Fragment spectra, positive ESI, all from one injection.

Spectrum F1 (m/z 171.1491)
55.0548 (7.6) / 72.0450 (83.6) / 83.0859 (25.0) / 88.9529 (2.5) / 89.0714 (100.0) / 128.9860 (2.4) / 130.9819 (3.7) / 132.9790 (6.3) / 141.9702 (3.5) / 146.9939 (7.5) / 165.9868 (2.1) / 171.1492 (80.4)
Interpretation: C9H19N2O+; most likely C9H18N2O as [M+H]+. No structure assigned. Retention 1.4 min.
Peaks: 171.1492 C9H19N2O+ precursor; 89.0714 C3H9N2O+ loss of C6H10; 83.0859 C6H11+ loss of C3H8N2O; 72.0450 C3H6NO+ loss of C6H13N; 55.0548 C4H7+ loss of C5H12N2O
Ranked candidates for C9H18N2O [M+H]+: 3-Cyclohexyl-1,1-dimethylurea, CN(C)C(=O)NC1CCCCC1 23%; something else 77%

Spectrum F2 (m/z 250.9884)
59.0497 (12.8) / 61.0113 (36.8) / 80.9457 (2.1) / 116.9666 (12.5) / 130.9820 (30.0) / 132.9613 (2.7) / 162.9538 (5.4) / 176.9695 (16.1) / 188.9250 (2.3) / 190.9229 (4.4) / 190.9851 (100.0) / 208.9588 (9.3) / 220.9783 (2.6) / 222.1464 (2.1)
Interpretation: Reads as inorganic or metal-containing ion. Retention 1.2 min.

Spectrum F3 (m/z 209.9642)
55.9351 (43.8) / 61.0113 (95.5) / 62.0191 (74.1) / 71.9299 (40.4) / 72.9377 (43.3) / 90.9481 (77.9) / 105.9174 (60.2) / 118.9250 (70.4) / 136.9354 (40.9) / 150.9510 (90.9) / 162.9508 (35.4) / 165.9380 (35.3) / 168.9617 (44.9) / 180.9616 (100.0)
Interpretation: Reads as inorganic or metal-containing ion. Retention 1.2 min.

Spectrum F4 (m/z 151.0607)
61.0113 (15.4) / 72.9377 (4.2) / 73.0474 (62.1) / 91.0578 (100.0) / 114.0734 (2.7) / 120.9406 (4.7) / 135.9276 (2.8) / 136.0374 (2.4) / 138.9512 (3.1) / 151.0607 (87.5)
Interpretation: Ion formula probably C6H15S2+. Retention 1.2 min.
Peaks: 151.0607 C6H15S2+ precursor; 91.0578 C4H11S+ loss of C2H4S; 61.0113 C2H5S+ loss of C4H10S
Ranked candidates for C6H15S2 [M]+: CCC[S+](C)CCS (in silico) 17%; something else 83%

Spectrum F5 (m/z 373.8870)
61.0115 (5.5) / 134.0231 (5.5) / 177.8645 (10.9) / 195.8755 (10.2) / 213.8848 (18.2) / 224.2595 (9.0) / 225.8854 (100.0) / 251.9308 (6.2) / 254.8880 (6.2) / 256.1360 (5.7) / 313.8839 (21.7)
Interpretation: Reads as inorganic or metal-containing ion. Retention 1.2 min.

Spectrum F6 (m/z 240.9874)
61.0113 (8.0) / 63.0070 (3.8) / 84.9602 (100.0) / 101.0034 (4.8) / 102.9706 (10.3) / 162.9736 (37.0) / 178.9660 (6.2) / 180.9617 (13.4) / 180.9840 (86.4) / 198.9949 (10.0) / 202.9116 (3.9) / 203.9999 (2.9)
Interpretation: Reads as inorganic or metal-containing ion. This scan alone may not settle the call. Retention 1.2 min.

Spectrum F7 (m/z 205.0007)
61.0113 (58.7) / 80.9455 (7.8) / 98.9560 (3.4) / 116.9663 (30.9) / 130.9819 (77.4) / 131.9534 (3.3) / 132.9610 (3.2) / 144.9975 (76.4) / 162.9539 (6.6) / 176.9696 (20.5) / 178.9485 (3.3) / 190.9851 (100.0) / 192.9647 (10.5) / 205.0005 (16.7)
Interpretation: Reads as inorganic or metal-containing ion. Retention 1.2 min.

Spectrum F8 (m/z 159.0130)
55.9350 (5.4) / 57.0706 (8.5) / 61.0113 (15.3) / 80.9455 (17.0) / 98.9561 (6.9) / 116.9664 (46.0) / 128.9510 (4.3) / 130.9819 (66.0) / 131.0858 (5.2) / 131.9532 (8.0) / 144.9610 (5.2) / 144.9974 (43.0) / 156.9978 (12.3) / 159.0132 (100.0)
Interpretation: Reads as inorganic or metal-containing ion. Retention 1.2 min.

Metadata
Acquired on: Q Exactive HF
Study design: Method validation of native metabolomics, where chymotrypsin is infused post-column to detect protein-small molecule binding. Runs include a cyanobacterial crude extract, blanks, QC and standards or purified compounds tested for binding.
Material: galinamide
Run type: standard
Dose: 10 ug/mL
Study: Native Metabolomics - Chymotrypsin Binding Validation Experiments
